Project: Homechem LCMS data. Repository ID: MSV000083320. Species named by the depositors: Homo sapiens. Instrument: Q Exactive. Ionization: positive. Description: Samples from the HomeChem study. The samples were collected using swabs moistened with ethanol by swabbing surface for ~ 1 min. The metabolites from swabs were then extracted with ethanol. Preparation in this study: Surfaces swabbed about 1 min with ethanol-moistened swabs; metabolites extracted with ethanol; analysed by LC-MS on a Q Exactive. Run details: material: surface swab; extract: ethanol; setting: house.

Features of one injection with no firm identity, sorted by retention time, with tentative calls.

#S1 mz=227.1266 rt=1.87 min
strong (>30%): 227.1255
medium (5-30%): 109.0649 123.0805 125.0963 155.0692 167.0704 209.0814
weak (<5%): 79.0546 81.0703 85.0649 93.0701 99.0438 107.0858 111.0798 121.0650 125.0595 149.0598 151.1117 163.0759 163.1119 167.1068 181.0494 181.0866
Small ions: 167.1068 C10H15O2+, 167.0704 C9H11O3+, 163.1119 C11H15O+, 151.1117 C10H15O+, 125.0963 C8H13O+, 125.0595 C7H9O2+, 123.0805 C8H11O+, 121.0650 C8H9O+, 109.0649 C7H9O+, 107.0858 C8H11+, 99.0438 C5H7O2+, 93.0701 C7H9+, 85.0649 C5H9O+, 81.0703 C6H9+, 79.0546 C6H7+.

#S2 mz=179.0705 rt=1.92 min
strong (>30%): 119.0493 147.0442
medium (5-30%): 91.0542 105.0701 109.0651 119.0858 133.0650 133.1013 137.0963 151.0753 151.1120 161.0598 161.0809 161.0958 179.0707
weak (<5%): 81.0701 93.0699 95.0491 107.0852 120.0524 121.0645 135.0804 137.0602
[M+H]+ of C10H10O3; a weak lead is Methyl 4-hydroxycinnamate, COC(=O)C=Cc1ccc(O)cc1 or something close to it. Estimated probability 0.54.
Annotated peaks: 179.0707 C10H11O3+ precursor; 161.0598 C10H9O2+ (H2O lost); 151.0753 C9H11O2+ (CO lost); 147.0442 C9H7O2+ (CH4O lost); 133.0650 C9H9O+ (CH2O2 lost); 119.0493 C8H7O+ (C2H4O2 lost); 109.0651 C7H9O+ (C3H2O2 lost); 105.0701 C8H9+ (C2H2O3 lost); 91.0542 C7H7+ (C3H4O3 lost)
Ranked candidates for C10H10O3 [M+H]+: Methyl 4-hydroxycinnamate, COC(=O)C=Cc1ccc(O)cc1: 0.34; Coniferyl aldehyde, COc1cc(C=CC=O)ccc1O: 0.07; other: 0.59

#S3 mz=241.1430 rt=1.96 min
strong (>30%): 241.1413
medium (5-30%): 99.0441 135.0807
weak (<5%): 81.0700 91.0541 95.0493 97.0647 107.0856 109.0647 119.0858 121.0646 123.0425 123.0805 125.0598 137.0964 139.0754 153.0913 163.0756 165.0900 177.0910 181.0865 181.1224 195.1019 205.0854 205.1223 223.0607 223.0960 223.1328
Neutral losses: H2O to 223.1328, 2 H2O to 205.1223, C2H6O to 195.1019, C2H4O2 to 181.1224. Tentative formulas, best first: C13H21O4+ (87% of fragment height). Under C13H21O4+: peaks explained: 223.1328 C13H19O3+, 205.1223 C13H17O2+, 195.1019 C11H15O3+, 181.1224 C11H17O2+, 181.0865 C10H13O3+, 177.0910 C11H13O2+, 163.0756 C10H11O2+, 153.0913 C9H13O2+, 139.0754 C8H11O2+, 137.0964 C9H13O+, 135.0807 C9H11O+, 125.0598 C7H9O2+, 123.0805 C8H11O+, 121.0646 C8H9O+, 119.0858 C9H11+, 109.0647 C7H9O+, 107.0856 C8H11+, 99.0441 C5H7O2+, 97.0647 C6H9O+, 95.0493 C6H7O+, 91.0541 C7H7+, 81.0700 C6H9+.

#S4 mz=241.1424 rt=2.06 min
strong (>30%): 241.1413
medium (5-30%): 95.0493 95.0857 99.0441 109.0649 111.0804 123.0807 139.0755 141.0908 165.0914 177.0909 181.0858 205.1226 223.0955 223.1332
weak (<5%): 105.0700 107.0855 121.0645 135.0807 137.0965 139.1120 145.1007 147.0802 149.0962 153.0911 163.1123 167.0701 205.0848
Small ions: 165.0914 C10H13O2+, 163.1123 C11H15O+, 153.0911 C9H13O2+, 149.0962 C10H13O+, 141.0908 C8H13O2+, 139.1120 C9H15O+, 139.0755 C8H11O2+, 137.0965 C9H13O+, 135.0807 C9H11O+, 123.0807 C8H11O+, 121.0645 C8H9O+, 111.0804 C7H11O+, 109.0649 C7H9O+, 107.0855 C8H11+, 105.0700 C8H9+, 99.0441 C5H7O2+, 95.0857 C7H11+, 95.0493 C6H7O+.

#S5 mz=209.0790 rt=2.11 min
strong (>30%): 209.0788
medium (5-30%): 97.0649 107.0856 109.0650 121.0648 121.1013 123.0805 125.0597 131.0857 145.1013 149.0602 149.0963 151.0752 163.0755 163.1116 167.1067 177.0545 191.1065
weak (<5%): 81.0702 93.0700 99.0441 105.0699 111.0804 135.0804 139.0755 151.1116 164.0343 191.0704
Small ions: 139.0755 C8H11O2+, 135.0804 C9H11O+, 125.0597 C7H9O2+, 123.0805 C8H11O+, 121.1013 C9H13+, 121.0648 C8H9O+, 111.0804 C7H11O+, 109.0650 C7H9O+, 107.0856 C8H11+, 105.0699 C8H9+, 99.0441 C5H7O2+, 97.0649 C6H9O+, 93.0700 C7H9+, 81.0702 C6H9+.

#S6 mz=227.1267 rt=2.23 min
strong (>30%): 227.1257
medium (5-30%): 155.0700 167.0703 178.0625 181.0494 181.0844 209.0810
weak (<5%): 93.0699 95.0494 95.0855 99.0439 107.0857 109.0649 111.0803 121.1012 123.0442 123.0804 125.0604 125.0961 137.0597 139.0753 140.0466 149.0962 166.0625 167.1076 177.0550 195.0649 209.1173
Neutral losses: C2H6O to 181.0844. Small ions: 155.0700 C8H11O3+, 149.0962 C10H13O+, 137.0597 C8H9O2+, 125.0961 C8H13O+, 123.0804 C8H11O+, 123.0442 C7H7O2+, 121.1012 C9H13+, 111.0803 C7H11O+, 109.0649 C7H9O+, 107.0857 C8H11+, 99.0439 C5H7O2+, 95.0855 C7H11+, 95.0494 C6H7O+, 93.0699 C7H9+.

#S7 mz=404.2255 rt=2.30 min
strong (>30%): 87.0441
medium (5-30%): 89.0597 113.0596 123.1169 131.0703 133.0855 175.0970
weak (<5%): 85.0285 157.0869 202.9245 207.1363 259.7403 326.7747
Small ions: 133.0855 C6H13O3+, 131.0703 C6H11O3+, 123.1169 C9H15+, 113.0596 C6H9O2+, 89.0597 C4H9O2+, 87.0441 C4H7O2+. Commonly read as 89.0597 (polyethylene glycol unit), though other structures fit. Tentative formulas, best first: C17H35NNaO8+ (79% of fragment height).

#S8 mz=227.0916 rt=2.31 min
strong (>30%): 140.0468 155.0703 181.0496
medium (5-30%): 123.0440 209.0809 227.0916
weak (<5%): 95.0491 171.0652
[M+H]+ of C11H14O5; a weak lead is COc1cc(C(=O)CCO)cc(OC)c1O or something close to it. Likely class: Organooxygen compounds. Estimated probability 0.50.
Annotated peaks: 227.0916 C11H15O5+ precursor; 209.0809 C11H13O4+ (H2O lost); 181.0496 C9H9O4+ (C2H6O lost); 155.0703 C8H11O3+ (C3H4O2 lost); 140.0468 C7H8O3+•; 123.0440 C7H7O2+ (C4H8O3 lost)
Ranked candidates for C11H14O5 [M+H]+: COc1cc(C(=O)CCO)cc(OC)c1O: 0.40; other: 0.60

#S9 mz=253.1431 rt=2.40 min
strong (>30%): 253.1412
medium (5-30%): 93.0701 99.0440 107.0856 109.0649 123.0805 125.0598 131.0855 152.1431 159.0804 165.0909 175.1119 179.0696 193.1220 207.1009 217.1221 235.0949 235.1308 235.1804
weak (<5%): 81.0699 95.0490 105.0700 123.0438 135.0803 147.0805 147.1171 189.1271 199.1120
Neutral losses: 2 H2O to 217.1221, C2H6O to 207.1009, C2H4O2 to 193.1220, C6H10O4 to 107.0856. Small ions: 147.1171 C11H15+, 135.0803 C9H11O+, 131.0855 C10H11+, 125.0598 C7H9O2+, 123.0805 C8H11O+, 123.0438 C7H7O2+, 109.0649 C7H9O+, 107.0856 C8H11+, 105.0700 C8H9+, 99.0440 C5H7O2+, 95.0490 C6H7O+, 93.0701 C7H9+, 81.0699 C6H9+.

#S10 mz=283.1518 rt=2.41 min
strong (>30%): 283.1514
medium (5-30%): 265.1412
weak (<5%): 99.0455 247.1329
C13H24NaO5+; most likely C13H24O5 as [M+Na]+. No structure assigned. Estimated probability 0.81.
Annotated peaks: 283.1514 C13H24NaO5+ precursor; 265.1412 C13H22NaO4+ (H2O lost)

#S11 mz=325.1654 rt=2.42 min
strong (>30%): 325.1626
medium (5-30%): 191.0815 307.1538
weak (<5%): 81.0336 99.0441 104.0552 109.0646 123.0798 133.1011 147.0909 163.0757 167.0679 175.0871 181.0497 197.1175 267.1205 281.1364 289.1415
Likely metal adduct ion. Estimated probability 0.65.

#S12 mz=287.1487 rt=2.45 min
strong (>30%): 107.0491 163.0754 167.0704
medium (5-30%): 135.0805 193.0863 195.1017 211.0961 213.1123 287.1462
Tentatively COc1cc(CCCO)cc(OC)c1OC(CO)CO (C14H22O6, [M+H]+). Likely class: Benzene and substituted derivatives. Estimated probability 0.68.
Annotated peaks: 287.1462 C14H23O6+ precursor; 213.1123 C11H17O4+ (C3H6O2 lost); 211.0961 C11H15O4+ (C3H8O2 lost); 195.1017 C11H15O3+ (C3H8O3 lost); 193.0863 C11H13O3+ (C3H10O3 lost); 167.0704 C9H11O3+ (C5H12O3 lost); 135.0805 C9H11O+ (C5H12O5 lost); 107.0491 C7H7O+ (C7H16O5 lost)
Ranked candidates for C14H22O6 [M+H]+: COc1cc(CCCO)cc(OC)c1OC(CO)CO: 0.68; other: 0.32

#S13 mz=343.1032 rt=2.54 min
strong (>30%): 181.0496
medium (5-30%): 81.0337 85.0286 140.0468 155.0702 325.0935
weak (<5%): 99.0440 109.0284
[M+H-H2O]+ of C15H20O10; a weak lead is COc1cc(C(=O)OCC2OC(O)C(O)C(O)C2O)cc(OC)c1O or something close to it. Likely class: Tannins. Estimated probability 0.59.
Annotated peaks: 181.0496 C9H9O4+ (C6H10O5 lost); 155.0702 C8H11O3+ (C7H8O6 lost); 109.0284 C6H5O2+; 85.0286 C4H5O2+; 81.0337 C5H5O+
Ranked candidates for C15H20O10 [M+H-H2O]+: COc1cc(C(=O)OCC2OC(O)C(O)C(O)C2O)cc(OC)c1O: 0.59; Benzoic acid + 1O, 2MeO, O-Hex, COc1cc(C(=O)OC2OC(CO)C(O)C(O)C2O)cc(OC)c1O: 0.05; other: 0.36

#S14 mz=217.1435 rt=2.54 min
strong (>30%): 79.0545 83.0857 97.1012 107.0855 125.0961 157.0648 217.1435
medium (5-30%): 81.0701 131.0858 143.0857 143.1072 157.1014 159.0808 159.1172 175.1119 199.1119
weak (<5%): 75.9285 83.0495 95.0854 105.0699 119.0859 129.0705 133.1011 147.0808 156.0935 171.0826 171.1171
Tentatively the lipid MG 8:0;O (C11H22O5, [M+H-H2O]+). Estimated probability 0.70.
Annotated peaks: 217.1435 C11H21O4+ precursor; 143.1072 C8H15O2+ (C3H6O2 lost); 131.0858 C10H11+ (CH10O4 lost); 125.0961 C8H13O+ (C3H8O3 lost); 107.0855 C8H11+ (C3H10O4 lost); 105.0699 C8H9+ (C3H12O4 lost); 97.1012 C7H13+ (C4H8O4 lost); 95.0854 C7H11+ (C4H10O4 lost); 83.0857 C6H11+ (C5H10O4 lost); 81.0701 C6H9+ (C5H12O4 lost); 79.0545 C6H7+ (C5H14O4 lost)

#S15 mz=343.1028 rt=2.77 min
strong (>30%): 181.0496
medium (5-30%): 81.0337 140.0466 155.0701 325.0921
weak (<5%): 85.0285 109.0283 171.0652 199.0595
[M+H-H2O]+ of C15H20O10; a weak lead is COc1cc(C(=O)OCC2OC(O)C(O)C(O)C2O)cc(OC)c1O or something close to it. Likely class: Tannins. Estimated probability 0.59.
Annotated peaks: 325.0921 C15H17O8+ (H2O lost); 181.0496 C9H9O4+ (C6H10O5 lost); 155.0701 C8H11O3+ (C7H8O6 lost); 109.0283 C6H5O2+; 85.0285 C4H5O2+; 81.0337 C5H5O+
Ranked candidates for C15H20O10 [M+H-H2O]+: COc1cc(C(=O)OCC2OC(O)C(O)C(O)C2O)cc(OC)c1O: 0.59; Benzoic acid + 1O, 2MeO, O-Hex, COc1cc(C(=O)OC2OC(CO)C(O)C(O)C2O)cc(OC)c1O: 0.05; other: 0.36

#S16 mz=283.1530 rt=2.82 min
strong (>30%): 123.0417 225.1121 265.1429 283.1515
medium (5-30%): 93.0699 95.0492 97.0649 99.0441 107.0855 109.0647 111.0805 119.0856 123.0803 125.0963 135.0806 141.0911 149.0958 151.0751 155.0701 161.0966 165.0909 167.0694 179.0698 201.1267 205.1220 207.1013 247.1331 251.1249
Neutral losses: H2O to 265.1429. Small ions: 155.0701 C8H11O3+, 149.0958 C10H13O+, 141.0911 C8H13O2+, 135.0806 C9H11O+, 125.0963 C8H13O+, 123.0803 C8H11O+, 119.0856 C9H11+, 111.0805 C7H11O+, 109.0647 C7H9O+, 107.0855 C8H11+, 99.0441 C5H7O2+, 97.0649 C6H9O+, 95.0492 C6H7O+, 93.0699 C7H9+.

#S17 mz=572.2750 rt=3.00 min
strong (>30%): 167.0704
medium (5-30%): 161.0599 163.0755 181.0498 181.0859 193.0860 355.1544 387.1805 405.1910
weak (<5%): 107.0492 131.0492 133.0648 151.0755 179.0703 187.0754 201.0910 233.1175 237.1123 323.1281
Small ions: 167.0704 C9H11O3+. Tentative formulas, best first: C29H44NNaO7P+ (100% of fragment height).

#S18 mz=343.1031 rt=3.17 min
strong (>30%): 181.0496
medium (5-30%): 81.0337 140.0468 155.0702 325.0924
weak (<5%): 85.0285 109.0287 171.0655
[M+H-H2O]+ of C15H20O10; a weak lead is COc1cc(C(=O)OCC2OC(O)C(O)C(O)C2O)cc(OC)c1O or something close to it. Likely class: Tannins. Estimated probability 0.59.
Annotated peaks: 325.0924 C15H17O8+ (H2O lost); 181.0496 C9H9O4+ (C6H10O5 lost); 155.0702 C8H11O3+ (C7H8O6 lost); 140.0468 C7H8O3+•; 109.0287 C6H5O2+; 85.0285 C4H5O2+; 81.0337 C5H5O+
Ranked candidates for C15H20O10 [M+H-H2O]+: COc1cc(C(=O)OCC2OC(O)C(O)C(O)C2O)cc(OC)c1O: 0.59; Benzoic acid + 1O, 2MeO, O-Hex, COc1cc(C(=O)OC2OC(CO)C(O)C(O)C2O)cc(OC)c1O: 0.05; other: 0.36

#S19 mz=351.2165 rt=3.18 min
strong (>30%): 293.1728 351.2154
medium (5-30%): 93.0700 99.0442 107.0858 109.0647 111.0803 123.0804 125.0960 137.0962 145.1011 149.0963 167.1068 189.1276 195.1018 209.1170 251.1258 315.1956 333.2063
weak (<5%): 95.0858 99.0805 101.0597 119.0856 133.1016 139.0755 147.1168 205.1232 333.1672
Composition C20H31O5+; not identified further. Estimated probability 1.00.
Annotated peaks: 351.2154 C20H31O5+ precursor; 333.2063 C20H29O4+ (H2O lost); 315.1956 C20H27O3+ (2 H2O lost); 209.1170 C12H17O3+ (C8H14O2 lost); 205.1232 C13H17O2+ (C7H14O3 lost); 195.1018 C11H15O3+ (C9H16O2 lost); 189.1276 C13H17O+ (C7H14O4 lost); 167.1068 C10H15O2+ (C10H16O3 lost); 149.0963 C10H13O+; 147.1168 C11H15+; 145.1011 C11H13+; 139.0755 C8H11O2+; 137.0962 C9H13O+; 133.1016 C10H13+; 125.0960 C8H13O+; 123.0804 C8H11O+; 119.0856 C9H11+; 111.0803 C7H11O+; 109.0647 C7H9O+; 107.0858 C8H11+; 101.0597 C5H9O2+; 99.0805 C6H11O+; 99.0442 C5H7O2+; 95.0858 C7H11+; 93.0700 C7H9+
